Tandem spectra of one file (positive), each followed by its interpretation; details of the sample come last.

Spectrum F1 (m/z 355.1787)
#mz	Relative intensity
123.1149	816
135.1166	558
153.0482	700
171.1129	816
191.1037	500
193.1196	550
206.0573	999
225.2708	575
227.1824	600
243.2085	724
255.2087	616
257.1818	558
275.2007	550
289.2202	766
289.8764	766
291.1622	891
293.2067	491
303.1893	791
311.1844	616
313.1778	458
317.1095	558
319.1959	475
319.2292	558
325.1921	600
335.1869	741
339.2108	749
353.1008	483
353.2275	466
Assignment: Neutral losses: CH2O2 + H2O to 291.1622. Observed at 4.4 min.

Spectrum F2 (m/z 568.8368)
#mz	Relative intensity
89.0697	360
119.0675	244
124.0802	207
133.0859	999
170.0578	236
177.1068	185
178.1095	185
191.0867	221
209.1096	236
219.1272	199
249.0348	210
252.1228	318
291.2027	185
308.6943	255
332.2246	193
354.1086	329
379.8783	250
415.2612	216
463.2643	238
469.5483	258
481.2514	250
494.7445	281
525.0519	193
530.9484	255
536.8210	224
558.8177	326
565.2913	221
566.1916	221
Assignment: Small ions: 89.0697 C3H9N2O+. Observed at 3.6 min.

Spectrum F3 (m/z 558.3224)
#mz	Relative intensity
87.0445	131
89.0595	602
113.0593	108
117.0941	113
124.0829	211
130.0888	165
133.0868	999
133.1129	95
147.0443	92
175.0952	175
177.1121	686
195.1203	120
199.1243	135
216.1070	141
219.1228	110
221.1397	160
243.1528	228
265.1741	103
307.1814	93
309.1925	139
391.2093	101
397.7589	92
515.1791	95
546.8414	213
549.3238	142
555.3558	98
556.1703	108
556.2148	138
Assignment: Small ions: 89.0595 C4H9O2+, 87.0445 C4H7O2+. Observed at 3.5 min.

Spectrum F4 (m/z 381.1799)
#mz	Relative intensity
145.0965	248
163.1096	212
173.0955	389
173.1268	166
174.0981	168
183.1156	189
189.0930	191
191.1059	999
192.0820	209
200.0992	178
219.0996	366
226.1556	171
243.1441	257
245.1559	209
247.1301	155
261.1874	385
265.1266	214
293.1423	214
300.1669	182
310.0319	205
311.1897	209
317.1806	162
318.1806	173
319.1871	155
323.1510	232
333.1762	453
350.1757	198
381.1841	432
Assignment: Neutral losses: CH4S to 333.1762. Observed at 3.8 min.

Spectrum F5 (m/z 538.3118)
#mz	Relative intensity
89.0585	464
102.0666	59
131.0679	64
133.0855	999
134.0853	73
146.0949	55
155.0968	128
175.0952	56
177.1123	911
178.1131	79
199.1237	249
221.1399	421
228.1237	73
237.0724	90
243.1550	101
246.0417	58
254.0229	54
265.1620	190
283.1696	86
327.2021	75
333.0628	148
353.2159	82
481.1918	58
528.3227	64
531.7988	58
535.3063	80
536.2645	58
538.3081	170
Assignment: Small ions: 89.0585 C4H9O2+. Observed at 3.5 min.

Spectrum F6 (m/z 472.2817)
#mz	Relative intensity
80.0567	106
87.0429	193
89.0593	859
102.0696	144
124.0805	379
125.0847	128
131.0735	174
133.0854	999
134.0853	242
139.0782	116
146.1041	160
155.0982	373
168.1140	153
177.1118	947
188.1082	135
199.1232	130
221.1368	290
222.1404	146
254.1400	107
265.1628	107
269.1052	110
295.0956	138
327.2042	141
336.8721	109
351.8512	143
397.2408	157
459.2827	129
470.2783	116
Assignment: Small ions: 89.0593 C4H9O2+, 87.0429 C4H7O2+. Observed at 4.0 min.

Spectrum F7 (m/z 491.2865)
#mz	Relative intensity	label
80.0547	119
87.0456	78	C4H7O2+
89.0582	332	C4H9O2+
90.0616	135
102.0655	187
103.0379	79	C4H7O3+
103.0766	80	C5H11O2+
107.0721	102
124.0817	195
133.0846	870	C6H13O3+
134.0890	87
139.0482	80
146.0911	95
155.0987	162
177.1113	999	C8H17O4+
199.1251	205
219.1268	110
221.1361	280	C10H21O5+
228.1237	87
246.1040	100
265.1709	121
265.2192	84
309.1914	159	C14H29O7+
317.7071	111
353.1754	85
459.2762	78
479.2540	89
489.2165	118
Assignment: Tentative composition C24H43O10+. This scan alone may not settle the call. Observed at 3.8 min.

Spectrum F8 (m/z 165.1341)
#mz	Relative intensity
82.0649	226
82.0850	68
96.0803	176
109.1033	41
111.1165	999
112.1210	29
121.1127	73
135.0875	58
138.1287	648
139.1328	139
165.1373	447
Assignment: Small ions: 111.1165 C8H15+. Observed at 4.3 min.

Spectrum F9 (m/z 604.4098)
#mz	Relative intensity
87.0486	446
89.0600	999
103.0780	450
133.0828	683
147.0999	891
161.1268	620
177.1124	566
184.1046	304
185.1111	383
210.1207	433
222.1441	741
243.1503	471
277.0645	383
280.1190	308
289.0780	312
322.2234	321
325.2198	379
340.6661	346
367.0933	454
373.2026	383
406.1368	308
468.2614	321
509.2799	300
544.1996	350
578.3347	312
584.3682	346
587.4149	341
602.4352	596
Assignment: Tentative composition C28H62NO10S+. This spectrum alone may not be enough to confirm it. Observed at 4.0 min.

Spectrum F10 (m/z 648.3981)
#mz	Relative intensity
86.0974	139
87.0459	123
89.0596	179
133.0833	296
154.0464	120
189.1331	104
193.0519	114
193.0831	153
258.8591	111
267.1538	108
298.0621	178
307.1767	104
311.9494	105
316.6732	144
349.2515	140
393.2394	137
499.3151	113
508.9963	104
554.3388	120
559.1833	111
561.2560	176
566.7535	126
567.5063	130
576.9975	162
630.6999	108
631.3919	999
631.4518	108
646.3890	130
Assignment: Tentative composition C32H58NO12+. This scan alone may not settle the call. Observed at 3.6 min.

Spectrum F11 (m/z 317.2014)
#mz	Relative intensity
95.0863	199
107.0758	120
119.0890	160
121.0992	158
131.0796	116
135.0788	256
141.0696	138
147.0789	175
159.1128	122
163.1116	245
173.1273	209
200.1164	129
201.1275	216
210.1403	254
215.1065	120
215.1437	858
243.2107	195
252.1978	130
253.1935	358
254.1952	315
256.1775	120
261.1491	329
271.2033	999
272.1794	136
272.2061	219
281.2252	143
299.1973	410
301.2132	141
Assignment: Neutral losses: HCl to 281.2252, CH3NO to 272.1794. Small ions: 131.0796 C5H11N2O2+, 95.0863 C7H11+. Observed at 4.6 min.

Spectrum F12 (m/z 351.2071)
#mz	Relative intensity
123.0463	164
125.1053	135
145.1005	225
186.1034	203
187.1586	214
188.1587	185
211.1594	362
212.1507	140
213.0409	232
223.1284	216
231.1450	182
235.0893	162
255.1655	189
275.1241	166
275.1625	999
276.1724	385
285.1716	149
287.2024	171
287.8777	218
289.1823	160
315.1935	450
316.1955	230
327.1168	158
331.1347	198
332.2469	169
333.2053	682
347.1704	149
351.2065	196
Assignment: Neutral losses: C2H5NO2 to 276.1724. Observed at 3.8 min.

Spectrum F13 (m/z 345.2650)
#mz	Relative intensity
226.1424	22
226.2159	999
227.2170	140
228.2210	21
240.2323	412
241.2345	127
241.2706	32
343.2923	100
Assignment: Formula candidates: C20H33N4O+, score 0.11. Observed at 4.7 min.

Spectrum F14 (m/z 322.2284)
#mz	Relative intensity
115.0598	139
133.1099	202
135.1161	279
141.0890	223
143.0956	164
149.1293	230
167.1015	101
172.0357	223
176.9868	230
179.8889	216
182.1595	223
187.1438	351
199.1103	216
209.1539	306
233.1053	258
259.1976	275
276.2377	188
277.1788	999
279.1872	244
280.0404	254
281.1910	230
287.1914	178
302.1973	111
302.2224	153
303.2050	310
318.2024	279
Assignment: Neutral losses: HF to 302.2224, H2O + NH3 to 287.1914. Observed at 4.3 min.

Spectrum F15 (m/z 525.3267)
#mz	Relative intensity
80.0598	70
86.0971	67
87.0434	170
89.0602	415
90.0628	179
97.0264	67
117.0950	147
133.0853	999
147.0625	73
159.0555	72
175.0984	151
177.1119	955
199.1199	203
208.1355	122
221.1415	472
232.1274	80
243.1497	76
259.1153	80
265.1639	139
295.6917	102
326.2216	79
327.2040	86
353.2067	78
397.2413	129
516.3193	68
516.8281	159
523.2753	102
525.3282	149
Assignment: Small ions: 89.0602 C4H9O2+, 87.0434 C4H7O2+, 86.0971 C5H12N+. Observed at 3.5 min.

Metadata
Organism or sample type: Homo sapiens
MS platform: maXis
Study design: Skin swab extracts from human subjects, including lesions, were analysed by LC-MS/MS for untargeted metabolomics. Swabs were arranged on two plates, with blanks, pooled QCs, saline and lotion controls.
Preparation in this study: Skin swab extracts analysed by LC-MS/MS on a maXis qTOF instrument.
Material: skin swab extract
Data set: skin swabs
MassIVE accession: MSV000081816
